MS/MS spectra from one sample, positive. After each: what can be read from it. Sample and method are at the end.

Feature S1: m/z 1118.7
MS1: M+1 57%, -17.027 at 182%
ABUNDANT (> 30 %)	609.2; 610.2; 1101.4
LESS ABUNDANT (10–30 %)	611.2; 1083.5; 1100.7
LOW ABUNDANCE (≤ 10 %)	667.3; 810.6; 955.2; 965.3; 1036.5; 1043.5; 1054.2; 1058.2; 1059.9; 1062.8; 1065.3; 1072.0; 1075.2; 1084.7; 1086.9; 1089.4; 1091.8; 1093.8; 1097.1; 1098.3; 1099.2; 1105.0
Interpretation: Best ion formula, uncertain: C60H96N9O11+. Another ion of the same compound would help confirm this. It comes off at 26.3 min. CE 35.

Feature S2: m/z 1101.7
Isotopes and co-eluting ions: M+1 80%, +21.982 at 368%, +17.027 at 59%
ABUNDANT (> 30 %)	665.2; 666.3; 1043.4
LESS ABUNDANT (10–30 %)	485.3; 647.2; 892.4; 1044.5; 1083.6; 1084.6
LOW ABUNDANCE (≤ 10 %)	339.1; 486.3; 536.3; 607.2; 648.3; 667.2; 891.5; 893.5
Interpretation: Tentatively Aureobasidin A, CCC(C)C1NC(=O)C2CCCN2C(=O)C(Cc2ccccc2)N(C)C(=O)C(Cc2ccccc2)NC(=O)C(C(C)C)N(C)C(=O)C(C(C)CC)OC(=O)C(C(C)(C)O)N(C)C(=O)C(CC(C)C)NC(=O)C(C(C)C)N(C)C1=O or a related isomer (C60H92N8O11, [M+H]+). A better scan would help confirm this. Estimated probability 0.52. It comes off at 26.7 min. CE 35.
Ranked candidates for C60H92N8O11 [M+H]+: 52% Aureobasidin A, CCC(C)C1NC(=O)C2CCCN2C(=O)C(Cc2ccccc2)N(C)C(=O)C(Cc2ccccc2)NC(=O)C(C(C)C)N(C)C(=O)C(C(C)CC)OC(=O)C(C(C)(C)O)N(C)C(=O)C(CC(C)C)NC(=O)C(C(C)C)N(C)C1=O | 6% CCC(C)C1OC(=O)C(C(C)(C)O)N(C)C(=O)C(CC(C)C)NC(=O)C(C(C)C)N(C)C(=O)C(CC(C)C)NC(=O)C2CCCN2C(=O)C(Cc2ccccc2)N(C)C(=O)C(Cc2ccccc2)NC(=O)C(C(C)C)N(C)C1=O | 4% CCC(C)C1NC(=O)C2CCCN2C(=O)C(Cc2ccccc2)N(C)C(=O)C(Cc2ccccc2)NC(=O)C(C(C)C)N(C)C(=O)C(C(C)CC)OC(=O)C(C(O)CC)N(C)C(=O)C(CC(C)C)NC(=O)C(C(C)C)N(C)C1=O | 3% CCC(C)C1N=C(O)C2CCCN2C(=O)C(C(O)c2ccccc2)N(C)C(=O)C(Cc2ccccc2)N=C(O)C(C(C)C)N(C)C(=O)C(C(C)CC)OC(=O)C(C(C)C)N(C)C(=O)C(CC(C)C)N=C(O)C(C(C)C)N(C)C1=O | 3% CCC(C)C1NC(=O)C2CCCN2C(=O)C(Cc2ccccc2)N(C)C(=O)C(Cc2ccccc2)NC(=O)C(C(C)C)N(C)C(=O)C(C(C)CC)OC(=O)C(C(C)CO)N(C)C(=O)C(CC(C)C)NC(=O)C(C(C)C)N(C)C1=O | 32% none of these

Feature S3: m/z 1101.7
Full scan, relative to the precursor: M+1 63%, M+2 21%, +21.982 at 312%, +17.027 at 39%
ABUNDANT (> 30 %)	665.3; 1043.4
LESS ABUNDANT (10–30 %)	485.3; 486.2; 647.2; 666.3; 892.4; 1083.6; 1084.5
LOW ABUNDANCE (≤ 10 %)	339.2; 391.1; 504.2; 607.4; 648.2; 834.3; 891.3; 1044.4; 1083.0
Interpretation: Tentatively Aureobasidin A, CCC(C)C1NC(=O)C2CCCN2C(=O)C(Cc2ccccc2)N(C)C(=O)C(Cc2ccccc2)NC(=O)C(C(C)C)N(C)C(=O)C(C(C)CC)OC(=O)C(C(C)(C)O)N(C)C(=O)C(CC(C)C)NC(=O)C(C(C)C)N(C)C1=O or a related isomer (C60H92N8O11, [M+H]+). A better scan would help confirm this. Estimated probability 0.52. It comes off at 28.1 min. CE 35.
Ranked candidates for C60H92N8O11 [M+H]+: 52% Aureobasidin A, CCC(C)C1NC(=O)C2CCCN2C(=O)C(Cc2ccccc2)N(C)C(=O)C(Cc2ccccc2)NC(=O)C(C(C)C)N(C)C(=O)C(C(C)CC)OC(=O)C(C(C)(C)O)N(C)C(=O)C(CC(C)C)NC(=O)C(C(C)C)N(C)C1=O | 48% none of these

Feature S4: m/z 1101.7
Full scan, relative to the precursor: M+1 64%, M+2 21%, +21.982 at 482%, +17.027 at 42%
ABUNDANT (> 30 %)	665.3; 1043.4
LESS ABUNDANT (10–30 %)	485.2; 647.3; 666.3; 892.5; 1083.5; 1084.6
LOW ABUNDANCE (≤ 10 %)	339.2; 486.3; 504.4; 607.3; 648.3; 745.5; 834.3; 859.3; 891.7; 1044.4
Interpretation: Tentatively Aureobasidin A, CCC(C)C1NC(=O)C2CCCN2C(=O)C(Cc2ccccc2)N(C)C(=O)C(Cc2ccccc2)NC(=O)C(C(C)C)N(C)C(=O)C(C(C)CC)OC(=O)C(C(C)(C)O)N(C)C(=O)C(CC(C)C)NC(=O)C(C(C)C)N(C)C1=O or a related isomer (C60H92N8O11, [M+H]+). A better scan would help confirm this. Estimated probability 0.52. It comes off at 28.7 min. CE 35.
Ranked candidates for C60H92N8O11 [M+H]+: 52% Aureobasidin A, CCC(C)C1NC(=O)C2CCCN2C(=O)C(Cc2ccccc2)N(C)C(=O)C(Cc2ccccc2)NC(=O)C(C(C)C)N(C)C(=O)C(C(C)CC)OC(=O)C(C(C)(C)O)N(C)C(=O)C(CC(C)C)NC(=O)C(C(C)C)N(C)C1=O | 4% CCC(C)C1OC(=O)C(C(C)(C)O)N(C)C(=O)C(CC(C)C)NC(=O)C(C(C)C)N(C)C(=O)C(CC(C)C)NC(=O)C2CCCN2C(=O)C(Cc2ccccc2)N(C)C(=O)C(Cc2ccccc2)NC(=O)C(C(C)C)N(C)C1=O | 44% none of these

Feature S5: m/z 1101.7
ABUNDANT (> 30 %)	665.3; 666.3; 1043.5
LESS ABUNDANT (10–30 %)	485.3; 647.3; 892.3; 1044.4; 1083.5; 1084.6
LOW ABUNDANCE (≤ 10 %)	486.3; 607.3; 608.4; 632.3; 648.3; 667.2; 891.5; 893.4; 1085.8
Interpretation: Tentatively Aureobasidin A, CCC(C)C1NC(=O)C2CCCN2C(=O)C(Cc2ccccc2)N(C)C(=O)C(Cc2ccccc2)NC(=O)C(C(C)C)N(C)C(=O)C(C(C)CC)OC(=O)C(C(C)(C)O)N(C)C(=O)C(CC(C)C)NC(=O)C(C(C)C)N(C)C1=O or a related isomer (C60H92N8O11, [M+H]+). A better scan would help confirm this. Estimated probability 0.52. It comes off at 29.8 min. CE 35.
Ranked candidates for C60H92N8O11 [M+H]+: 52% Aureobasidin A, CCC(C)C1NC(=O)C2CCCN2C(=O)C(Cc2ccccc2)N(C)C(=O)C(Cc2ccccc2)NC(=O)C(C(C)C)N(C)C(=O)C(C(C)CC)OC(=O)C(C(C)(C)O)N(C)C(=O)C(CC(C)C)NC(=O)C(C(C)C)N(C)C1=O | 7% CCC(C)C1OC(=O)C(C(C)(C)O)N(C)C(=O)C(CC(C)C)NC(=O)C(C(C)C)N(C)C(=O)C(CC(C)C)NC(=O)C2CCCN2C(=O)C(Cc2ccccc2)N(C)C(=O)C(Cc2ccccc2)NC(=O)C(C(C)C)N(C)C1=O | 3% CCC(C)C1NC(=O)C2CCCN2C(=O)C(Cc2ccccc2)N(C)C(=O)C(Cc2ccccc2)NC(=O)C(C(C)C)N(C)C(=O)C(C(C)CC)OC(=O)C(C(C)CO)N(C)C(=O)C(CC(C)C)NC(=O)C(C(C)C)N(C)C1=O | 38% none of these

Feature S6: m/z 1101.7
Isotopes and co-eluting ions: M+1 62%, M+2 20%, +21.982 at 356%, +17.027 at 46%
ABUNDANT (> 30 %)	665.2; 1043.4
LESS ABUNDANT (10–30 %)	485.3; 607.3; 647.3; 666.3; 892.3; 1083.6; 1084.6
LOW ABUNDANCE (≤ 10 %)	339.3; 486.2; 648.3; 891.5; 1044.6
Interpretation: Tentatively Aureobasidin A, CCC(C)C1NC(=O)C2CCCN2C(=O)C(Cc2ccccc2)N(C)C(=O)C(Cc2ccccc2)NC(=O)C(C(C)C)N(C)C(=O)C(C(C)CC)OC(=O)C(C(C)(C)O)N(C)C(=O)C(CC(C)C)NC(=O)C(C(C)C)N(C)C1=O or a related isomer (C60H92N8O11, [M+H]+). A better scan would help confirm this. Estimated probability 0.57. It comes off at 30.5 min. CE 35.
Ranked candidates for C60H92N8O11 [M+H]+: 57% Aureobasidin A, CCC(C)C1NC(=O)C2CCCN2C(=O)C(Cc2ccccc2)N(C)C(=O)C(Cc2ccccc2)NC(=O)C(C(C)C)N(C)C(=O)C(C(C)CC)OC(=O)C(C(C)(C)O)N(C)C(=O)C(CC(C)C)NC(=O)C(C(C)C)N(C)C1=O | 3% CCC(C)C1OC(=O)C(C(C)(C)O)N(C)C(=O)C(CC(C)C)NC(=O)C(C(C)C)N(C)C(=O)C(CC(C)C)NC(=O)C2CCCN2C(=O)C(Cc2ccccc2)N(C)C(=O)C(Cc2ccccc2)NC(=O)C(C(C)C)N(C)C1=O | 40% none of these

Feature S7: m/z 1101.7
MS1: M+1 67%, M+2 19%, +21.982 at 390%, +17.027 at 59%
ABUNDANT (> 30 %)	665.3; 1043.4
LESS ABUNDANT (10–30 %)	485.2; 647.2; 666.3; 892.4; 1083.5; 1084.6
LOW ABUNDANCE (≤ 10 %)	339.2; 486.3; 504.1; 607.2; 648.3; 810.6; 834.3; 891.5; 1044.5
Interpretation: Tentatively Aureobasidin A, CCC(C)C1NC(=O)C2CCCN2C(=O)C(Cc2ccccc2)N(C)C(=O)C(Cc2ccccc2)NC(=O)C(C(C)C)N(C)C(=O)C(C(C)CC)OC(=O)C(C(C)(C)O)N(C)C(=O)C(CC(C)C)NC(=O)C(C(C)C)N(C)C1=O or a related isomer (C60H92N8O11, [M+H]+). Estimated probability 0.56. It comes off at 31.5 min. CE 35.
Ranked candidates for C60H92N8O11 [M+H]+: 56% Aureobasidin A, CCC(C)C1NC(=O)C2CCCN2C(=O)C(Cc2ccccc2)N(C)C(=O)C(Cc2ccccc2)NC(=O)C(C(C)C)N(C)C(=O)C(C(C)CC)OC(=O)C(C(C)(C)O)N(C)C(=O)C(CC(C)C)NC(=O)C(C(C)C)N(C)C1=O | 44% none of these

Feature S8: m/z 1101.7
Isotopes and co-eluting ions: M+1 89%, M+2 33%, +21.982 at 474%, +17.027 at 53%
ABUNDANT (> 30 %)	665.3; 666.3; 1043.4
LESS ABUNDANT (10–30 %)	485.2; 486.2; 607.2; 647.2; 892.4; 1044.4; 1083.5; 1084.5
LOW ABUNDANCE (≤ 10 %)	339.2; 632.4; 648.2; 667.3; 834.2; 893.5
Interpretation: Tentatively Aureobasidin A, CCC(C)C1NC(=O)C2CCCN2C(=O)C(Cc2ccccc2)N(C)C(=O)C(Cc2ccccc2)NC(=O)C(C(C)C)N(C)C(=O)C(C(C)CC)OC(=O)C(C(C)(C)O)N(C)C(=O)C(CC(C)C)NC(=O)C(C(C)C)N(C)C1=O or a related isomer (C60H92N8O11, [M+H]+). A better scan would help confirm this. Estimated probability 0.52. It comes off at 32.4 min. CE 35.
Ranked candidates for C60H92N8O11 [M+H]+: 52% Aureobasidin A, CCC(C)C1NC(=O)C2CCCN2C(=O)C(Cc2ccccc2)N(C)C(=O)C(Cc2ccccc2)NC(=O)C(C(C)C)N(C)C(=O)C(C(C)CC)OC(=O)C(C(C)(C)O)N(C)C(=O)C(CC(C)C)NC(=O)C(C(C)C)N(C)C1=O | 5% CCC(C)C1OC(=O)C(C(C)(C)O)N(C)C(=O)C(CC(C)C)NC(=O)C(C(C)C)N(C)C(=O)C(CC(C)C)NC(=O)C2CCCN2C(=O)C(Cc2ccccc2)N(C)C(=O)C(Cc2ccccc2)NC(=O)C(C(C)C)N(C)C1=O | 43% none of these

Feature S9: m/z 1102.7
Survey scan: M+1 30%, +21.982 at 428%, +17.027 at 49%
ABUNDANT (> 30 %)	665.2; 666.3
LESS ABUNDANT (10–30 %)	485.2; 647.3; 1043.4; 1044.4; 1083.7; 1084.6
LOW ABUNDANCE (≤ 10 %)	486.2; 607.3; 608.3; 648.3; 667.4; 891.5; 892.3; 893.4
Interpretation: Tentatively Aureobasidin A, CCC(C)C1NC(=O)C2CCCN2C(=O)C(Cc2ccccc2)N(C)C(=O)C(Cc2ccccc2)NC(=O)C(C(C)C)N(C)C(=O)C(C(C)CC)OC(=O)C(C(C)(C)O)N(C)C(=O)C(CC(C)C)NC(=O)C(C(C)C)N(C)C1=O or a related isomer (C60H92N8O11, [M+H]+). What was isolated is the M+1 isotope of that ion. Estimated probability 0.52. It comes off at 34.6 min. CE 35.

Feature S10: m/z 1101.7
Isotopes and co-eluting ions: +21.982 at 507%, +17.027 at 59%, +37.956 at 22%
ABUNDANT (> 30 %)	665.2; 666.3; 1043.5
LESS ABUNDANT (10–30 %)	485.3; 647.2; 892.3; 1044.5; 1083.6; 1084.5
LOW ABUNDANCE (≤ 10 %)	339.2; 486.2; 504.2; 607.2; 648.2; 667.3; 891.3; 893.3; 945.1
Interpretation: [M+H]+ of C60H92N8O11; probably Aureobasidin A, CCC(C)C1NC(=O)C2CCCN2C(=O)C(Cc2ccccc2)N(C)C(=O)C(Cc2ccccc2)NC(=O)C(C(C)C)N(C)C(=O)C(C(C)CC)OC(=O)C(C(C)(C)O)N(C)C(=O)C(CC(C)C)NC(=O)C(C(C)C)N(C)C1=O or a near isomer. A better scan would help confirm this. Estimated probability 0.84. It comes off at 34.9 min. CE 35.
Ranked candidates for C60H92N8O11 [M+H]+: 26% Aureobasidin A, CCC(C)C1NC(=O)C2CCCN2C(=O)C(Cc2ccccc2)N(C)C(=O)C(Cc2ccccc2)NC(=O)C(C(C)C)N(C)C(=O)C(C(C)CC)OC(=O)C(C(C)(C)O)N(C)C(=O)C(CC(C)C)NC(=O)C(C(C)C)N(C)C1=O | 5% CCC(C)C1N=C(O)C2CCCN2C(=O)C(C(O)c2ccccc2)N(C)C(=O)C(Cc2ccccc2)N=C(O)C(C(C)C)N(C)C(=O)C(C(C)CC)OC(=O)C(C(C)C)N(C)C(=O)C(CC(C)C)N=C(O)C(C(C)C)N(C)C1=O | 5% CCC(C)C1OC(=O)C(C(C)(C)O)N(C)C(=O)C(CC(C)C)NC(=O)C(C(C)C)N(C)C(=O)C(CC(C)C)NC(=O)C2CCCN2C(=O)C(Cc2ccccc2)N(C)C(=O)C(Cc2ccccc2)NC(=O)C(C(C)C)N(C)C1=O | 64% none of these

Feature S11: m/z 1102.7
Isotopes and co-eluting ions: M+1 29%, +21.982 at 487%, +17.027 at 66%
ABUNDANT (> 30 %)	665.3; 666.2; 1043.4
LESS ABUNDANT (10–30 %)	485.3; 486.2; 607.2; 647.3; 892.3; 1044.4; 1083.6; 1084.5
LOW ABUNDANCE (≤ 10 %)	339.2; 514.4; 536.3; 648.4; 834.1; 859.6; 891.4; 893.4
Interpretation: Tentatively Aureobasidin A, CCC(C)C1NC(=O)C2CCCN2C(=O)C(Cc2ccccc2)N(C)C(=O)C(Cc2ccccc2)NC(=O)C(C(C)C)N(C)C(=O)C(C(C)CC)OC(=O)C(C(C)(C)O)N(C)C(=O)C(CC(C)C)NC(=O)C(C(C)C)N(C)C1=O or a related isomer (C60H92N8O11, [M+H]+). What was isolated is the M+1 isotope of that ion. Estimated probability 0.52. It comes off at 35.3 min. CE 35.

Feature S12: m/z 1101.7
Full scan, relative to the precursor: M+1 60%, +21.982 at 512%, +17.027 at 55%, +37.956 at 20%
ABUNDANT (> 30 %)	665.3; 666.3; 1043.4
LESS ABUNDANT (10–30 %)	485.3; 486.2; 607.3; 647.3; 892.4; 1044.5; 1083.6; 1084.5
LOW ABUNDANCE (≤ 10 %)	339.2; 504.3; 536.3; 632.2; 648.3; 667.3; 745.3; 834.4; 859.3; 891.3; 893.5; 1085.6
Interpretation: Tentatively Aureobasidin A, CCC(C)C1NC(=O)C2CCCN2C(=O)C(Cc2ccccc2)N(C)C(=O)C(Cc2ccccc2)NC(=O)C(C(C)C)N(C)C(=O)C(C(C)CC)OC(=O)C(C(C)(C)O)N(C)C(=O)C(CC(C)C)NC(=O)C(C(C)C)N(C)C1=O or a related isomer (C60H92N8O11, [M+H]+). A better scan would help confirm this. Estimated probability 0.52. It comes off at 35.8 min. CE 35.
Ranked candidates for C60H92N8O11 [M+H]+: 52% Aureobasidin A, CCC(C)C1NC(=O)C2CCCN2C(=O)C(Cc2ccccc2)N(C)C(=O)C(Cc2ccccc2)NC(=O)C(C(C)C)N(C)C(=O)C(C(C)CC)OC(=O)C(C(C)(C)O)N(C)C(=O)C(CC(C)C)NC(=O)C(C(C)C)N(C)C1=O | 8% CCC(C)C1OC(=O)C(C(C)(C)O)N(C)C(=O)C(CC(C)C)NC(=O)C(C(C)C)N(C)C(=O)C(CC(C)C)NC(=O)C2CCCN2C(=O)C(Cc2ccccc2)N(C)C(=O)C(Cc2ccccc2)NC(=O)C(C(C)C)N(C)C1=O | 4% CCC(C)C1NC(=O)C2CCCN2C(=O)C(Cc2ccccc2)N(C)C(=O)C(Cc2ccccc2)NC(=O)C(C(C)C)N(C)C(=O)C(C(C)CC)OC(=O)C(C(O)CC)N(C)C(=O)C(CC(C)C)NC(=O)C(C(C)C)N(C)C1=O | 3% CCC(C)C1NC(=O)C2CCCN2C(=O)C(Cc2ccccc2)N(C)C(=O)C(Cc2ccccc2)NC(=O)C(C(C)C)N(C)C(=O)C(C(C)CC)OC(=O)C(C(C)CO)N(C)C(=O)C(CC(C)C)NC(=O)C(C(C)C)N(C)C1=O | 33% none of these

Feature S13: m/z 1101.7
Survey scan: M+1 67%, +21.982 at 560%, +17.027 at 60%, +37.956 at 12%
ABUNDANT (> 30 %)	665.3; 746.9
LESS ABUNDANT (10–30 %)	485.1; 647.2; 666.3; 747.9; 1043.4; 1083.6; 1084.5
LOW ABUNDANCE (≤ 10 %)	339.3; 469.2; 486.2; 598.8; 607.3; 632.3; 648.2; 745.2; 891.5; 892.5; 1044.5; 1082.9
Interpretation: Tentatively Aureobasidin A, CCC(C)C1NC(=O)C2CCCN2C(=O)C(Cc2ccccc2)N(C)C(=O)C(Cc2ccccc2)NC(=O)C(C(C)C)N(C)C(=O)C(C(C)CC)OC(=O)C(C(C)(C)O)N(C)C(=O)C(CC(C)C)NC(=O)C(C(C)C)N(C)C1=O or a related isomer (C60H92N8O11, [M+H]+). A better scan would help confirm this. Estimated probability 0.52. It comes off at 36.9 min. CE 35.
Ranked candidates for C60H92N8O11 [M+H]+: 52% Aureobasidin A, CCC(C)C1NC(=O)C2CCCN2C(=O)C(Cc2ccccc2)N(C)C(=O)C(Cc2ccccc2)NC(=O)C(C(C)C)N(C)C(=O)C(C(C)CC)OC(=O)C(C(C)(C)O)N(C)C(=O)C(CC(C)C)NC(=O)C(C(C)C)N(C)C1=O | 5% CCC(C)C1OC(=O)C(C(C)(C)O)N(C)C(=O)C(CC(C)C)NC(=O)C(C(C)C)N(C)C(=O)C(CC(C)C)NC(=O)C2CCCN2C(=O)C(Cc2ccccc2)N(C)C(=O)C(Cc2ccccc2)NC(=O)C(C(C)C)N(C)C1=O | 3% CCC(C)C1NC(=O)C2CCCN2C(=O)C(Cc2ccccc2)N(C)C(=O)C(Cc2ccccc2)NC(=O)C(C(C)C)N(C)C(=O)C(C(C)CC)OC(=O)C(C(C)CO)N(C)C(=O)C(CC(C)C)NC(=O)C(C(C)C)N(C)C1=O | 3% CCC(C)C1NC(=O)C2CCCN2C(=O)C(Cc2ccccc2)N(C)C(=O)C(Cc2ccccc2)NC(=O)C(C(C)C)N(C)C(=O)C(C(C)CC)OC(=O)C(C(O)CC)N(C)C(=O)C(CC(C)C)NC(=O)C(C(C)C)N(C)C1=O | 37% none of these

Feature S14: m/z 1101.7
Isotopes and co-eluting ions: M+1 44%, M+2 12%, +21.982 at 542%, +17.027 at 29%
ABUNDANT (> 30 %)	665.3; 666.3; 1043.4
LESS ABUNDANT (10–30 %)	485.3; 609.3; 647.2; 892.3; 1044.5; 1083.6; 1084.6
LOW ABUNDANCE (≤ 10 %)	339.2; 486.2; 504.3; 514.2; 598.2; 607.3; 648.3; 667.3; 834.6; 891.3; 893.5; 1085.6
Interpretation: Tentatively Aureobasidin A, CCC(C)C1NC(=O)C2CCCN2C(=O)C(Cc2ccccc2)N(C)C(=O)C(Cc2ccccc2)NC(=O)C(C(C)C)N(C)C(=O)C(C(C)CC)OC(=O)C(C(C)(C)O)N(C)C(=O)C(CC(C)C)NC(=O)C(C(C)C)N(C)C1=O or a related isomer (C60H92N8O11, [M+H]+). A better scan would help confirm this. Estimated probability 0.52. It comes off at 37.8 min. CE 35.
Ranked candidates for C60H92N8O11 [M+H]+: 52% Aureobasidin A, CCC(C)C1NC(=O)C2CCCN2C(=O)C(Cc2ccccc2)N(C)C(=O)C(Cc2ccccc2)NC(=O)C(C(C)C)N(C)C(=O)C(C(C)CC)OC(=O)C(C(C)(C)O)N(C)C(=O)C(CC(C)C)NC(=O)C(C(C)C)N(C)C1=O | 3% CCC(C)C1OC(=O)C(C(C)(C)O)N(C)C(=O)C(CC(C)C)NC(=O)C(C(C)C)N(C)C(=O)C(CC(C)C)NC(=O)C2CCCN2C(=O)C(Cc2ccccc2)N(C)C(=O)C(Cc2ccccc2)NC(=O)C(C(C)C)N(C)C1=O | 45% none of these

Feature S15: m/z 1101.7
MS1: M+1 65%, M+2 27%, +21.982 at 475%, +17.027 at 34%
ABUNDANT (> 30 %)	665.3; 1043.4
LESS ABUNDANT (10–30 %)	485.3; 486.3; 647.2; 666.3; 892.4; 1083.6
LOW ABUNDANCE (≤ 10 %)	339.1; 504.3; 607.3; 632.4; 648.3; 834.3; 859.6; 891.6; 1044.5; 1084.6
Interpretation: Tentatively Aureobasidin A, CCC(C)C1NC(=O)C2CCCN2C(=O)C(Cc2ccccc2)N(C)C(=O)C(Cc2ccccc2)NC(=O)C(C(C)C)N(C)C(=O)C(C(C)CC)OC(=O)C(C(C)(C)O)N(C)C(=O)C(CC(C)C)NC(=O)C(C(C)C)N(C)C1=O or a related isomer (C60H92N8O11, [M+H]+). A better scan would help confirm this. Estimated probability 0.52. It comes off at 39.9 min. CE 35.
Ranked candidates for C60H92N8O11 [M+H]+: 52% Aureobasidin A, CCC(C)C1NC(=O)C2CCCN2C(=O)C(Cc2ccccc2)N(C)C(=O)C(Cc2ccccc2)NC(=O)C(C(C)C)N(C)C(=O)C(C(C)CC)OC(=O)C(C(C)(C)O)N(C)C(=O)C(CC(C)C)NC(=O)C(C(C)C)N(C)C1=O | 4% CCC(C)C1OC(=O)C(C(C)(C)O)N(C)C(=O)C(CC(C)C)NC(=O)C(C(C)C)N(C)C(=O)C(CC(C)C)NC(=O)C2CCCN2C(=O)C(Cc2ccccc2)N(C)C(=O)C(Cc2ccccc2)NC(=O)C(C(C)C)N(C)C1=O | 44% none of these

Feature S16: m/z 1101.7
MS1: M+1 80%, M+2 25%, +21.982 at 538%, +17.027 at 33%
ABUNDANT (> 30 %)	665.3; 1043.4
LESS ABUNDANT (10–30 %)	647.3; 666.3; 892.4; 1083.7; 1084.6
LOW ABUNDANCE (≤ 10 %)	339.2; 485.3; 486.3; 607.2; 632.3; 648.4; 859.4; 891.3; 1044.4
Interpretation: Tentatively Aureobasidin A, CCC(C)C1NC(=O)C2CCCN2C(=O)C(Cc2ccccc2)N(C)C(=O)C(Cc2ccccc2)NC(=O)C(C(C)C)N(C)C(=O)C(C(C)CC)OC(=O)C(C(C)(C)O)N(C)C(=O)C(CC(C)C)NC(=O)C(C(C)C)N(C)C1=O or a related isomer (C60H92N8O11, [M+H]+). A better scan would help confirm this. Estimated probability 0.52. It comes off at 40.4 min. CE 35.
Ranked candidates for C60H92N8O11 [M+H]+: 52% Aureobasidin A, CCC(C)C1NC(=O)C2CCCN2C(=O)C(Cc2ccccc2)N(C)C(=O)C(Cc2ccccc2)NC(=O)C(C(C)C)N(C)C(=O)C(C(C)CC)OC(=O)C(C(C)(C)O)N(C)C(=O)C(CC(C)C)NC(=O)C(C(C)C)N(C)C1=O | 6% CCC(C)C1N=C(O)C2CCCN2C(=O)C(C(O)c2ccccc2)N(C)C(=O)C(Cc2ccccc2)N=C(O)C(C(C)C)N(C)C(=O)C(C(C)CC)OC(=O)C(C(C)C)N(C)C(=O)C(CC(C)C)N=C(O)C(C(C)C)N(C)C1=O | 6% CCC(C)C1OC(=O)C(C(C)(C)O)N(C)C(=O)C(CC(C)C)NC(=O)C(C(C)C)N(C)C(=O)C(CC(C)C)NC(=O)C2CCCN2C(=O)C(Cc2ccccc2)N(C)C(=O)C(Cc2ccccc2)NC(=O)C(C(C)C)N(C)C1=O | 36% none of these

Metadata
Listed for the study as a whole: Arabidopsis thaliana, blank sample
MS platform: LTQ-FT (Thermo Fisher Scientific)
Run details: tissue: leaf; ecotype: Col-0; organism: Arabidopsis thaliana; genotype: wild-type
Study: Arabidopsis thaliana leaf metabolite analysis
